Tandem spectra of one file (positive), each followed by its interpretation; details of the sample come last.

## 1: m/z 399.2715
337.2710 = 100 = C19H38NaO3+; 399.2715 = 44 = precursor; 338.2759 = 24; 397.2540 = 20; 213.0672 = 16; 335.2555 = 12 = C19H36NaO3+; 381.2572 = 11; 308.1398 = 8; 183.1157 = 5 = C14H15+; 131.0857 = 5 = C10H11+; 217.1188 = 4; 290.1295 = 4; 133.0985 = 4; 135.1142 = 4
Result: C20H40NaO6+; most likely C20H40O6 as [M+Na]+. No structure assigned. RT 241 s.
Structure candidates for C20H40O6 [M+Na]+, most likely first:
- 3,6,8,11-Tetrahydroxy-16,17-dimethyloctadecanoic acid, CC(C)C(C)CCCCC(O)CCC(O)CC(O)CCC(O)CC(=O)O: 5%
- not listed: 95%

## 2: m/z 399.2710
337.2717 = 100 = C19H38NaO3+; 399.2707 = 47 = precursor; 397.2572 = 31; 338.2745 = 21; 335.2539 = 17 = C19H36NaO3+; 169.0759 = 9; 213.0659 = 8; 397.2138 = 8; 381.2581 = 7; 336.2556 = 6; 177.0878 = 5; 175.1479 = 5 = C13H19+; 179.0795 = 5; 159.0804 = 5 = C11H11O+
Result: Ion formula probably C20H40NaO6+. This scan alone may not settle the call. RT 242 s.

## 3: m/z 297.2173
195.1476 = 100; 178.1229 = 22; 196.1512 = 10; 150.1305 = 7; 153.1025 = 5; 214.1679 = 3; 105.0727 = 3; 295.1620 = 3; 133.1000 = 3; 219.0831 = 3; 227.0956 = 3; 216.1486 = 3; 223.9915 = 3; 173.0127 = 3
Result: Ion formula probably C16H29N2O3+. This scan alone may not settle the call. RT 267 s.

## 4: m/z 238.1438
178.1225 = 100 = C11H16NO+; 179.1254 = 16; 136.1119 = 15 = C9H14N+; 238.1440 = 11 = precursor; 148.0754 = 10 = C9H10NO+; 109.0652 = 6 = C7H9O+; 137.0960 = 4; 150.1281 = 4; 119.0869 = 3; 149.0816 = 2; 137.1112 = 2; 107.0734 = 2; 135.1057 = 2; 109.1008 = 1
Result: C13H20NO3+; most likely C13H19NO3 as [M+H]+. No structure assigned. RT 275 s.

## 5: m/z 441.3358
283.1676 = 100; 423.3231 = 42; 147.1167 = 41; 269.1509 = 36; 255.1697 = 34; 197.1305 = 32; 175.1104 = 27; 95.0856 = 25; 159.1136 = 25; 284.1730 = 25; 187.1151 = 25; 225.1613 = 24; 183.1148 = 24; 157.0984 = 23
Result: Ion formula C29H45O3+; adduct and structure open. Much of the strong signal is not assigned to this ion. RT 283 s.

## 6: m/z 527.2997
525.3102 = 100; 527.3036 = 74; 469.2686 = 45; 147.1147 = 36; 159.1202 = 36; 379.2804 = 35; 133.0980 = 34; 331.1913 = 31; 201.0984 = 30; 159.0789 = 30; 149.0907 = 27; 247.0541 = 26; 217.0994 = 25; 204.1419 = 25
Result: Unknown. RT 287 s.

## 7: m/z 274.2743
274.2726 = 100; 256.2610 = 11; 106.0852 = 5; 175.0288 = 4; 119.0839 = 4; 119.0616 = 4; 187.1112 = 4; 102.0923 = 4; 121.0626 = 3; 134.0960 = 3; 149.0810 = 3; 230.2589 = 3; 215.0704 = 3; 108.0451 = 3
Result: Ion formula probably C16H36NO2+. RT 297 s.

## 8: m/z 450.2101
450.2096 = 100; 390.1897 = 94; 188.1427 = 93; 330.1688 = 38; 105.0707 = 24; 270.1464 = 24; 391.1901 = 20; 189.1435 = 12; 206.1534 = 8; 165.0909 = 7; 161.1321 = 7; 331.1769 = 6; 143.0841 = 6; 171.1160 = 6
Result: Losses from the precursor: C2H4O2 to 390.1897, C6H12O6 to 270.1464. Fragments with one fitting formula: 171.1160 C13H15+, 161.1321 C12H17+. RT 301 s.

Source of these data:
Source: Atta texana
Mass spectrometer: maXis
Sample metadata: method: C18 reversed phase LC, maXis Q-TOF, ESI positive; extract: dichloromethane-methanol (2:1); setting: fungus garden layer B; material: fungus garden
Title: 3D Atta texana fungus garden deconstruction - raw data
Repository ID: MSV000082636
